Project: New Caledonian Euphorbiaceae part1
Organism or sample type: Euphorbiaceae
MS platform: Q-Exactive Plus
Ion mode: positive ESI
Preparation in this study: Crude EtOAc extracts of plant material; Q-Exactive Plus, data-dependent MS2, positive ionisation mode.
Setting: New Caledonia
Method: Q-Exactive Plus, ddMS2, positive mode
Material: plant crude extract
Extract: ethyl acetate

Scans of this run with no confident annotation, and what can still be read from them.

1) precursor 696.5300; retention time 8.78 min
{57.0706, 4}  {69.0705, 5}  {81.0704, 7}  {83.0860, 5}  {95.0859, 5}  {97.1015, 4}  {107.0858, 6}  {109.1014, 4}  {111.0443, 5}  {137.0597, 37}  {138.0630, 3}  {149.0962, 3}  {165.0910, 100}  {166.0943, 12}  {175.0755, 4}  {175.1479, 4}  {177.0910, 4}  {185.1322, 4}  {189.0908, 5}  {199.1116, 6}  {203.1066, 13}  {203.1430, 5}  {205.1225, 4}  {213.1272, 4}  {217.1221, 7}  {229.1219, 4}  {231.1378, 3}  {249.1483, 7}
Small ions: 107.0858 C8H11+, 95.0859 C7H11+, 81.0704 C6H9+, 69.0705 C5H9+. Formula: undetermined. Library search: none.

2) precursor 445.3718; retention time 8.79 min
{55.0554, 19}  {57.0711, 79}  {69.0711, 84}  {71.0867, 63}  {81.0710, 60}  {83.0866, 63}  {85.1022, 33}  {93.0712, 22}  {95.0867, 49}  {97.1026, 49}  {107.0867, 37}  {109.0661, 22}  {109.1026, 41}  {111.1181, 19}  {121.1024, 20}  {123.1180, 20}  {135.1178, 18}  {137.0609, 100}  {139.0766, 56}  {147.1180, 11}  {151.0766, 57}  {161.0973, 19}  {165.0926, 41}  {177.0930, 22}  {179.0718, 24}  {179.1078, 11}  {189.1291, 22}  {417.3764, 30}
Small ions: 137.0609 C8H9O2+, 85.1022 C6H13+. Formula: undetermined. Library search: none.

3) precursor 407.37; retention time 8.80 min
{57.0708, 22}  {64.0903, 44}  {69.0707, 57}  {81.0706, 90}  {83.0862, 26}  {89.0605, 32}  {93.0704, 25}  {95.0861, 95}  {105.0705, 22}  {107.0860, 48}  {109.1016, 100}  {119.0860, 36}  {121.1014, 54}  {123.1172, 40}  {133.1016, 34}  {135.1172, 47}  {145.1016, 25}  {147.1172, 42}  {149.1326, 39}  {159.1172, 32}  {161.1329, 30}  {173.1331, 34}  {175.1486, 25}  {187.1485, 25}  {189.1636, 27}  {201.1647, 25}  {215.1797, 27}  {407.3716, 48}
Small ions: 173.1331 C13H17+, 161.1329 C12H17+, 159.1172 C12H15+, 149.1326 C11H17+, 145.1016 C11H13+, 119.0860 C9H11+, 109.1016 C8H13+, 107.0860 C8H11+, 105.0705 C8H9+, 95.0861 C7H11+, 93.0704 C7H9+, 89.0605 C4H9O2+, 83.0862 C6H11+, 81.0706 C6H9+, 69.0707 C5H9+, 57.0708 C4H9+. Often a marker: 89.0605 (polyethylene glycol unit); isomers are possible. Formula: undetermined. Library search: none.

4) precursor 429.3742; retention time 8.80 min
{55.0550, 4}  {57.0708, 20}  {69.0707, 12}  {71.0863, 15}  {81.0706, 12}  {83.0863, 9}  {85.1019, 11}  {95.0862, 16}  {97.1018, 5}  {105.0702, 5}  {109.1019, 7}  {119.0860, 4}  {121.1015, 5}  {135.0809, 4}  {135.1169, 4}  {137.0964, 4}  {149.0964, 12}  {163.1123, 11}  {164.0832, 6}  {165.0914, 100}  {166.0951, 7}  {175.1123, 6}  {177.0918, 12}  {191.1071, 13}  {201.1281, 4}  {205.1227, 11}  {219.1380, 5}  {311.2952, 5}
Small ions: 163.1123 C11H15O+, 109.1019 C8H13+, 97.1018 C7H13+, 95.0862 C7H11+, 85.1019 C6H13+, 83.0863 C6H11+, 81.0706 C6H9+, 71.0863 C5H11+, 69.0707 C5H9+, 57.0708 C4H9+. Formula: undetermined. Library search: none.

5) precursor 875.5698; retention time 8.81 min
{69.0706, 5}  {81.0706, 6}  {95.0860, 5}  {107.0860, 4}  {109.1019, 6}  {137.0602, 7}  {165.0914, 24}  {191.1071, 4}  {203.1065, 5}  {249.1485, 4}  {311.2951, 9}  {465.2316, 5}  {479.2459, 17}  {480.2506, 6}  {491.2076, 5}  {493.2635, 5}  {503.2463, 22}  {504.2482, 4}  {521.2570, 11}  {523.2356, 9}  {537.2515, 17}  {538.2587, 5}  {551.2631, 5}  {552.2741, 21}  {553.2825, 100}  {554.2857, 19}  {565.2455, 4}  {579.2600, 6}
Small ions: 109.1019 C8H13+, 81.0706 C6H9+. Formula: undetermined. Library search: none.

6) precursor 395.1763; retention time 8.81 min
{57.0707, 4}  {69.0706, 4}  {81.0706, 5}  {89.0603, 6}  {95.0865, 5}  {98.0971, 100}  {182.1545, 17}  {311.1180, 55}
Small ions: 98.0971 C6H12N+, 89.0603 C4H9O2+. Formula: undetermined. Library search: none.

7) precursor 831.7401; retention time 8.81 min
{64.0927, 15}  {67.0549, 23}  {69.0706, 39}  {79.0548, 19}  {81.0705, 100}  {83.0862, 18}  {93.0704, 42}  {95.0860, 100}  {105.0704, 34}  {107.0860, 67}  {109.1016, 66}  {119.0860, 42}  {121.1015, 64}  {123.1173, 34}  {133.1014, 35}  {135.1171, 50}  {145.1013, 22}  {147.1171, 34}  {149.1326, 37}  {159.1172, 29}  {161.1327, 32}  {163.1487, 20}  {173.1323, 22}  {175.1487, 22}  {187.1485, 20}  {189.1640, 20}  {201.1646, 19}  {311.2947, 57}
Small ions: 173.1323 C13H17+, 163.1487 C12H19+, 161.1327 C12H17+, 159.1172 C12H15+, 149.1326 C11H17+, 145.1013 C11H13+, 119.0860 C9H11+, 109.1016 C8H13+, 107.0860 C8H11+, 105.0704 C8H9+, 95.0860 C7H11+, 93.0704 C7H9+, 83.0862 C6H11+, 81.0705 C6H9+, 79.0548 C6H7+, 69.0706 C5H9+, 67.0549 C5H7+. Formula: undetermined. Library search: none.

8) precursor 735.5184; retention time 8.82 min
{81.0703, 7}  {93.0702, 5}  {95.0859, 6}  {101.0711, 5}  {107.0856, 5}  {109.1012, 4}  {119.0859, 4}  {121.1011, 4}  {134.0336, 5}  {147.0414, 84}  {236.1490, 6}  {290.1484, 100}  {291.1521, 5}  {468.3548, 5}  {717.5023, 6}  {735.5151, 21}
Small ions: 107.0856 C8H11+, 95.0859 C7H11+, 81.0703 C6H9+. Formula: undetermined. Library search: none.

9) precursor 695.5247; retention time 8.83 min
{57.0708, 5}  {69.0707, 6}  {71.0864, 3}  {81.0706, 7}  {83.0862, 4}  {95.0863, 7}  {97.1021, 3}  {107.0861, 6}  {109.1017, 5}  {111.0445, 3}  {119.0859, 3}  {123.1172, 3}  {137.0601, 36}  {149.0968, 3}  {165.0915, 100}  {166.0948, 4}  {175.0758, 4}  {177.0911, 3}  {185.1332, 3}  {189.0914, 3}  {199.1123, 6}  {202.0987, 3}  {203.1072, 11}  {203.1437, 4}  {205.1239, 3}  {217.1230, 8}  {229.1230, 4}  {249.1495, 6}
Small ions: 109.1017 C8H13+, 107.0861 C8H11+, 95.0863 C7H11+, 81.0706 C6H9+, 69.0707 C5H9+. Formula: undetermined. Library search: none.

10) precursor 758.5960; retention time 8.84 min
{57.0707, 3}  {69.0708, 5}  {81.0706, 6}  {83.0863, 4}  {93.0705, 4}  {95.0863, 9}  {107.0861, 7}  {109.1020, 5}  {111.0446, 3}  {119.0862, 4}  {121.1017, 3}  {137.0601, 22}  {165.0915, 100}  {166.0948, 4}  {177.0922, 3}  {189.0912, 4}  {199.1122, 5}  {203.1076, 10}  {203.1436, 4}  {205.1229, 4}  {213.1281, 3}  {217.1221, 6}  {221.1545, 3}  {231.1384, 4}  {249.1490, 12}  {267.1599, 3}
Small ions: 109.1020 C8H13+, 107.0861 C8H11+, 95.0863 C7H11+, 81.0706 C6H9+, 69.0708 C5H9+. Formula: undetermined. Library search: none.

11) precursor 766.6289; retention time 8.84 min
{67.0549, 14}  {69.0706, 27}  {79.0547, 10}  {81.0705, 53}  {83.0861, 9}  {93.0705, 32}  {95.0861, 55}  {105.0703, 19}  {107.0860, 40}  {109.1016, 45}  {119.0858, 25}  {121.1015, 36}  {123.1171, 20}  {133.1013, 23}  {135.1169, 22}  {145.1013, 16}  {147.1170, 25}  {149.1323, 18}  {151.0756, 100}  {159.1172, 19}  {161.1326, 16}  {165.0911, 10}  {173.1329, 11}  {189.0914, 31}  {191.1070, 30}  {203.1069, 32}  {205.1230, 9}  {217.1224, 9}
Small ions: 173.1329 C13H17+, 161.1326 C12H17+, 159.1172 C12H15+, 149.1323 C11H17+, 145.1013 C11H13+, 119.0858 C9H11+, 109.1016 C8H13+, 107.0860 C8H11+, 105.0703 C8H9+, 95.0861 C7H11+, 93.0705 C7H9+, 83.0861 C6H11+, 81.0705 C6H9+, 79.0547 C6H7+, 69.0706 C5H9+, 67.0549 C5H7+. Formula: undetermined. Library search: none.

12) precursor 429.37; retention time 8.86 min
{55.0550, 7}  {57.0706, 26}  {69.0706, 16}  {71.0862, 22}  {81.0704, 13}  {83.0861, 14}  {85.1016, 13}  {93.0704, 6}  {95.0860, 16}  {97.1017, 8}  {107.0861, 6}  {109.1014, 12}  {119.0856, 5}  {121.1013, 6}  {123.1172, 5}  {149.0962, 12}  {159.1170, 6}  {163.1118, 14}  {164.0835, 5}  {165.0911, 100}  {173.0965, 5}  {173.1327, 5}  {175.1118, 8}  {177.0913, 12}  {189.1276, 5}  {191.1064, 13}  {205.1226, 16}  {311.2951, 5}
Small ions: 159.1170 C12H15+, 119.0856 C9H11+, 109.1014 C8H13+, 107.0861 C8H11+, 97.1017 C7H13+, 95.0860 C7H11+, 93.0704 C7H9+, 85.1016 C6H13+, 83.0861 C6H11+, 81.0704 C6H9+, 71.0862 C5H11+, 69.0706 C5H9+, 57.0706 C4H9+, 55.0550 C4H7+. Formula: undetermined. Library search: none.

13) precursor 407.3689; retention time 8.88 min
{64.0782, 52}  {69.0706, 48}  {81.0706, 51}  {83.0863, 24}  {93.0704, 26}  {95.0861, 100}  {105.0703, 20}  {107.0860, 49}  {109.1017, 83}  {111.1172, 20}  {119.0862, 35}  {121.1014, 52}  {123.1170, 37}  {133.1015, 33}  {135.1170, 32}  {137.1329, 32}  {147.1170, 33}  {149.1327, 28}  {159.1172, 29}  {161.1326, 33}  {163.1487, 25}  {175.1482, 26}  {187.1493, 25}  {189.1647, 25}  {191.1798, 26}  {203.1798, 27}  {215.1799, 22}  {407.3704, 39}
Small ions: 163.1487 C12H19+, 161.1326 C12H17+, 159.1172 C12H15+, 149.1327 C11H17+, 137.1329 C10H17+, 119.0862 C9H11+, 111.1172 C8H15+, 109.1017 C8H13+, 107.0860 C8H11+, 105.0703 C8H9+, 95.0861 C7H11+, 93.0704 C7H9+, 83.0863 C6H11+, 81.0706 C6H9+, 69.0706 C5H9+. Formula: undetermined. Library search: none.

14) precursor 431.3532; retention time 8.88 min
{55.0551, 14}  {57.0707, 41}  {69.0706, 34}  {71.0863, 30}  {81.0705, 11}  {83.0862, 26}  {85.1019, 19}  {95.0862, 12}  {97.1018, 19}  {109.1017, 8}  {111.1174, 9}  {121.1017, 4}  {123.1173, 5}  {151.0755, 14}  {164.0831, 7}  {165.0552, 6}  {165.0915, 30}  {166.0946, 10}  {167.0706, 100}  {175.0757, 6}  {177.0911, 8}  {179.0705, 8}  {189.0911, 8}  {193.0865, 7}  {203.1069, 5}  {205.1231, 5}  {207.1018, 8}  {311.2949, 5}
Small ions: 111.1174 C8H15+, 109.1017 C8H13+, 97.1018 C7H13+, 95.0862 C7H11+, 85.1019 C6H13+, 83.0862 C6H11+, 81.0705 C6H9+, 71.0863 C5H11+, 69.0706 C5H9+, 57.0707 C4H9+, 55.0551 C4H7+. Formula: undetermined. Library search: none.

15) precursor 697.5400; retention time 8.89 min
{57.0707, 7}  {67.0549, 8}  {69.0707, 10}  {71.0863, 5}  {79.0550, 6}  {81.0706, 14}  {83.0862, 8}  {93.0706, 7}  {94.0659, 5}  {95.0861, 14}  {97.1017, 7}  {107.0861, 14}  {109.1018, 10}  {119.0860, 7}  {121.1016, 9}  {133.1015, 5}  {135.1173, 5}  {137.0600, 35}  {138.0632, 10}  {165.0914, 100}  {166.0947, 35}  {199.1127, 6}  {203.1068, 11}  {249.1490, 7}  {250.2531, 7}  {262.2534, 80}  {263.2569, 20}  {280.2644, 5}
Small ions: 119.0860 C9H11+, 109.1018 C8H13+, 107.0861 C8H11+, 97.1017 C7H13+, 95.0861 C7H11+, 93.0706 C7H9+, 83.0862 C6H11+, 81.0706 C6H9+, 79.0550 C6H7+, 71.0863 C5H11+, 69.0707 C5H9+, 67.0549 C5H7+, 57.0707 C4H9+. Formula: undetermined. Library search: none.

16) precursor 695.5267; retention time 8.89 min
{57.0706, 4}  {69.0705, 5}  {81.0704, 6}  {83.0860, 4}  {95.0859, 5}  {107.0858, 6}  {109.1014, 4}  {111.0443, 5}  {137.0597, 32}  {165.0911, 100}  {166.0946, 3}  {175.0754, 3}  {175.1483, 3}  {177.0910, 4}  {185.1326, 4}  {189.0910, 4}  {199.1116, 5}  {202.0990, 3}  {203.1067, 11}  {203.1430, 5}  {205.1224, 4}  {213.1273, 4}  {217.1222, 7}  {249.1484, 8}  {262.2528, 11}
Small ions: 107.0858 C8H11+, 81.0704 C6H9+, 69.0705 C5H9+. Formula: undetermined. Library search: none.

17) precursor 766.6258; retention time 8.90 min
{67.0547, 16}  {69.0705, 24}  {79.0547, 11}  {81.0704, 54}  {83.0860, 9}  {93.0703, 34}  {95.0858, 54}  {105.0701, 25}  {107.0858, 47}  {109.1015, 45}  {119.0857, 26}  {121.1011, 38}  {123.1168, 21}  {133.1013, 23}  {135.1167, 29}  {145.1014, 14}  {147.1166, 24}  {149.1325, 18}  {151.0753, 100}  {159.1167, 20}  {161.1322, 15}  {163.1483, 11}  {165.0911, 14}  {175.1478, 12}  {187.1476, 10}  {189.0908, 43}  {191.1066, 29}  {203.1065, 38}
Small ions: 163.1483 C12H19+, 161.1322 C12H17+, 159.1167 C12H15+, 149.1325 C11H17+, 145.1014 C11H13+, 119.0857 C9H11+, 109.1015 C8H13+, 107.0858 C8H11+, 105.0701 C8H9+, 95.0858 C7H11+, 93.0703 C7H9+, 83.0860 C6H11+, 81.0704 C6H9+, 79.0547 C6H7+, 69.0705 C5H9+, 67.0547 C5H7+. Formula: undetermined. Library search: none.

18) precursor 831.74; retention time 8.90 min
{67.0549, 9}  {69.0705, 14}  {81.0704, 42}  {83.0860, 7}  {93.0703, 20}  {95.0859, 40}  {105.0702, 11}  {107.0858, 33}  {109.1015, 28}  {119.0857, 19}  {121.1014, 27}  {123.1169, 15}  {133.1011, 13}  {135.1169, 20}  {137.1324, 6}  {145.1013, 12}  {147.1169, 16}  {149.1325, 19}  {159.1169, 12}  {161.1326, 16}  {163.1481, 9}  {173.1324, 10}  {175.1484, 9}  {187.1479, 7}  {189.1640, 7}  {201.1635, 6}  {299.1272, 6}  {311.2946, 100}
Small ions: 173.1324 C13H17+, 163.1481 C12H19+, 161.1326 C12H17+, 159.1169 C12H15+, 149.1325 C11H17+, 145.1013 C11H13+, 137.1324 C10H17+, 119.0857 C9H11+, 109.1015 C8H13+, 107.0858 C8H11+, 105.0702 C8H9+, 95.0859 C7H11+, 93.0703 C7H9+, 83.0860 C6H11+, 81.0704 C6H9+, 69.0705 C5H9+, 67.0549 C5H7+. Formula: undetermined. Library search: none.

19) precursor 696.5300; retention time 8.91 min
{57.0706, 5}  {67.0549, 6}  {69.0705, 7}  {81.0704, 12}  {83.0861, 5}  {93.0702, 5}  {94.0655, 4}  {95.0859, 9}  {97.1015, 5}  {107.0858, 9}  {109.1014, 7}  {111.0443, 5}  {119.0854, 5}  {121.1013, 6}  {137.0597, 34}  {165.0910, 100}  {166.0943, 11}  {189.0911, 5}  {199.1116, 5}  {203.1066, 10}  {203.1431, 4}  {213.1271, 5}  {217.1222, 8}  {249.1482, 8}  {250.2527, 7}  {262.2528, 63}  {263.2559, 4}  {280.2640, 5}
Small ions: 109.1014 C8H13+, 107.0858 C8H11+, 95.0859 C7H11+, 93.0702 C7H9+, 83.0861 C6H11+, 81.0704 C6H9+, 69.0705 C5H9+, 67.0549 C5H7+. Formula: undetermined. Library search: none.
